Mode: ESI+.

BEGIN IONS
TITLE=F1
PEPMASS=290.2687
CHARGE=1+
290.269 100 C16H36NO3+ precursor
228.232 38 C14H30NO+
88.076 13 C4H10NO+
70.065 13 C4H8N+
102.091 8 C5H12NO+
182.985 8
167.825 6
56.024 6
159.029 6
102.057 6
END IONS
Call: [M+H]+ of C16H35NO3; a weak lead is 2-[decyl-[2-(2-hydroxyethoxy)ethyl]amino]ethanol, CCCCCCCCCCN(CCO)CCOCCO or something close to it. Likely class: Organonitrogen compounds. tR 7.0 min. Energy setting: 40.
Candidates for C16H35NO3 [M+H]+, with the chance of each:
  2-[decyl-[2-(2-hydroxyethoxy)ethyl]amino]ethanol, CCCCCCCCCCN(CCO)CCOCCO: 65%
  other: 35%

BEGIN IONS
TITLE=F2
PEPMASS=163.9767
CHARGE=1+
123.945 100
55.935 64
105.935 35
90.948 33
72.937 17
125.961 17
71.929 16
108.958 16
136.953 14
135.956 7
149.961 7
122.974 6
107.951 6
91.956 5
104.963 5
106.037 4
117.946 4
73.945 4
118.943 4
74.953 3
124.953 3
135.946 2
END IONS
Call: Reads as inorganic or metal-containing ion. tR 7.1 min. Energy setting: 40.

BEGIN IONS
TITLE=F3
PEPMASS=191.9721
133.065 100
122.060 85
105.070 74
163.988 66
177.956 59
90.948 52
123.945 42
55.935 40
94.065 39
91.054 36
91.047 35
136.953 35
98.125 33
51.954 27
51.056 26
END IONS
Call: Reads as inorganic or metal-containing ion. This scan alone may not settle the call. tR 7.1 min. Energy setting: 40.

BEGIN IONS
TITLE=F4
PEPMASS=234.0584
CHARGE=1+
93.057 100 C6H7N+•
107.050 4
166.130 3
87.056 3
59.967 3
63.067 3
END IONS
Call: Tentative composition C12H12NO2S+. tR 7.1 min. Energy setting: 40.

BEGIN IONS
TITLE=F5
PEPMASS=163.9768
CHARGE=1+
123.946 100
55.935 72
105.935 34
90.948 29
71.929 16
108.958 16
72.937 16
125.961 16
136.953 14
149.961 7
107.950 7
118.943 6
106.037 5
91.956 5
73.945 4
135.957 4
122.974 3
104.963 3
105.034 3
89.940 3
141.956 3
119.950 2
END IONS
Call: Reads as inorganic or metal-containing ion. tR 7.0 min. Energy setting: 40.

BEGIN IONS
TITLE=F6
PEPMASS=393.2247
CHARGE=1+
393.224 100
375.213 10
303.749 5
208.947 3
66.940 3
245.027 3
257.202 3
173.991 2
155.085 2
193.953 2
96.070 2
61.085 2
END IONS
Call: Tentative composition C20H34NaO6+. tR 7.1 min. Energy setting: 40.

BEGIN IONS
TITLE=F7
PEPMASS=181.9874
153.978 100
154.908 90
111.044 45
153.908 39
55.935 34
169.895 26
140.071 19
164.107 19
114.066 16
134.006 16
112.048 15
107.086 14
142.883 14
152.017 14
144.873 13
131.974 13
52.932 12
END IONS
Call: Reads as inorganic or metal-containing ion. This scan alone may not settle the call. tR 7.1 min. Energy setting: 40.

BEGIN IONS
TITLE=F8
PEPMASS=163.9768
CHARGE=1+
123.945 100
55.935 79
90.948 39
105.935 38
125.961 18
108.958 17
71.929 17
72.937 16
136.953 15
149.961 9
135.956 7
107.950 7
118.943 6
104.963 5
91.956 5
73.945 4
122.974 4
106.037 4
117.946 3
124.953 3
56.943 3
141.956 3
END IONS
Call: Reads as inorganic or metal-containing ion. tR 7.1 min. Energy setting: 40.

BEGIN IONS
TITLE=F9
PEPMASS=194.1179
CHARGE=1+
135.044 100 C8H7O2+
194.118 85 C11H16NO2+ precursor
107.049 17 C7H7O+
58.065 15 C3H8N+
116.968 5
149.060 2
59.073 1
104.071 1
91.057 1
END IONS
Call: Tentatively (4-carboxyphenyl)methyl-trimethylazanium, C[N+](C)(C)Cc1ccc(C(=O)O)cc1 (C11H16NO2, [M]+). tR 7.0 min. Energy setting: 40.
Candidates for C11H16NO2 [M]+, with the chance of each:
  (4-carboxyphenyl)methyl-trimethylazanium, C[N+](C)(C)Cc1ccc(C(=O)O)cc1: 57%
  (3-carboxyphenyl)methyl-trimethylazanium, C[N+](C)(C)Cc1cccc(C(=O)O)c1: 6%
  other: 37%

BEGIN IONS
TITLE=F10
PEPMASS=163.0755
105.034 100 C7H5O+
123.945 41
55.935 31
107.049 24 C7H7O+
163.075 16 C10H11O2+ precursor
105.935 15
90.948 14
95.049 14 C6H7O+
133.029 13 C8H5O2+
135.044 12 C8H7O2+
125.961 10
135.081 8 C9H11O+
71.929 8
136.953 8
108.958 6
72.937 6
79.054 5 C6H7+
91.054 4
135.956 3
61.040 3
149.961 3
107.086 3
END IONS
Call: Tentative composition C10H11O2+. The spectrum may be mixed. tR 7.0 min. Energy setting: 40.
Candidates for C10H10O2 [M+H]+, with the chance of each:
  Allyl benzoate, C=CCOC(=O)c1ccccc1: 38%
  Benzoylacetone, CC(=O)CC(=O)c1ccccc1: 14%
  [2-[(Z)-prop-1-enyl]phenyl] formate, CC=Cc1ccccc1OC=O: 7%
  other: 41%

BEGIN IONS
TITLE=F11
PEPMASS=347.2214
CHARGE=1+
347.221 100 C21H31O4+ precursor
121.065 49 C8H9O+
329.211 49 C21H29O3+
136.062 42
137.046 23
105.070 20 C8H9+
97.065 19 C6H9O+
293.189 18 C21H25O+
311.200 16 C21H27O2+
107.086 16 C8H11+
109.065 15 C7H9O+
95.086 14 C7H11+
145.101 14 C11H13+
119.086 13 C9H11+
123.081 13 C8H11O+
135.080 11 C9H11O+
157.101 11 C12H13+
143.085 11 C11H11+
269.190 10 C19H25O+
133.102 10 C10H13+
159.117 9 C12H15+
219.930 9
END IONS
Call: Tentatively Corticosterone, CC12CCC(=O)C=C1CCC1C2C(O)CC2(C)C(C(=O)CO)CCC12 (C21H30O4, [M+H]+). Likely class: Steroids and steroid derivatives. tR 7.1 min. Energy setting: 40.
Candidates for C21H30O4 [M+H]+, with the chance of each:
  Corticosterone, CC12CCC(=O)C=C1CCC1C2C(O)CC2(C)C(C(=O)CO)CCC12: 61%
  6beta-hydroxy-11-deoxycorticosterone, CC12CCC(=O)C=C1C(O)CC1C2CCC2(C)C(C(=O)CO)CCC12: 7%
  CC(=O)C1CCC2(O)C3C(O)CC4=CC(=O)CCC4(C)C3CCC12C: 6%
  CC(=O)C1CCC2(O)C3CCC4=CC(=O)CCC4(C)C3C(O)CC12C: 5%
  21-Deoxycortisol, CC(=O)C1(O)CCC2C3CCC4=CC(=O)CCC4(C)C3C(O)CC21C: 4%
  other: 17%

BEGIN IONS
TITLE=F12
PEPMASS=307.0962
307.096 100 C19H15O4+ precursor
121.028 100 C7H5O2+
153.041 97
213.054 41 C13H9O3+
154.025 22
95.085 13
157.065 11 C11H9O+
110.035 9
81.070 8
136.014 6
67.054 5 C5H7+
111.044 5 C6H7O2+
65.039 5 C5H5+
279.089 5
297.100 4
220.068 4
238.078 3
303.751 3
224.162 3
208.945 3
91.054 2
54.025 2
END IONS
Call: C19H15O4+; most likely C19H14O4 as [M+H]+. No structure assigned. Likely class: Benzene and substituted derivatives. This scan alone may not settle the call. The spectrum may be mixed. tR 7.2 min. Energy setting: 40.
Candidates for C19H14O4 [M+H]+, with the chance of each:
  O=C(c1ccc(O)cc1)c1ccc(O)cc1-c1ccc(O)cc1: 10%
  [4-(4-hydroxyphenoxy)phenyl]-(4-hydroxyphenyl)methanone, O=C(c1ccc(O)cc1)c1ccc(Oc2ccc(O)cc2)cc1: 4%
  O=C(c1ccc(O)cc1)c1ccc(O)c(-c2ccc(O)cc2)c1: 3%
  other: 83%

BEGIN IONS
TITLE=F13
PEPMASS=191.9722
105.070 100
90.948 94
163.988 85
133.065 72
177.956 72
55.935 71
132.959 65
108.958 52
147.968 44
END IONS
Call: Reads as inorganic or metal-containing ion. tR 7.0 min. Energy setting: 40.

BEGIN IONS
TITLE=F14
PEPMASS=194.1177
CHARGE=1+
135.044 100 C8H7O2+
194.118 95 C11H16NO2+ precursor
107.049 19 C7H7O+
58.065 19 C3H8N+
116.968 6
136.048 2
188.924 1
149.060 1
105.034 1
104.070 1
184.930 1
END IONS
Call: Tentatively (4-carboxyphenyl)methyl-trimethylazanium, C[N+](C)(C)Cc1ccc(C(=O)O)cc1 (C11H16NO2, [M]+). tR 7.2 min. Energy setting: 40.
Candidates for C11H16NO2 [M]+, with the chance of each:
  (4-carboxyphenyl)methyl-trimethylazanium, C[N+](C)(C)Cc1ccc(C(=O)O)cc1: 57%
  (3-carboxyphenyl)methyl-trimethylazanium, C[N+](C)(C)Cc1cccc(C(=O)O)c1: 6%
  other: 37%

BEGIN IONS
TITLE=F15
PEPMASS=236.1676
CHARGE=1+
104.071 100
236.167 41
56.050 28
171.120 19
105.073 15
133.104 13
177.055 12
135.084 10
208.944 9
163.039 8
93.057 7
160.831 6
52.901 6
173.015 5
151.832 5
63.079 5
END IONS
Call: Candidate ion formulas, none certain: C11H26NO2S+ (score 0.82, explains 61%). Assuming C11H26NO2S+: fragment formulas: 171.120 C10H19S+, 135.084 C6H15OS+, 133.104 C7H17S+, 104.071 C4H10NO2+, 56.050 C3H6N+. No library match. tR 7.1 min. Energy setting: 40.

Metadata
Source: Homo sapiens
Acquired on: Thermo Q Exactive HF-X Orbitrap
Treatment: beta-glucan
Method: reversed phase C18, positive mode
Material: monocytes (cultured cells)
Run details: sample source: Cultured cells
Title: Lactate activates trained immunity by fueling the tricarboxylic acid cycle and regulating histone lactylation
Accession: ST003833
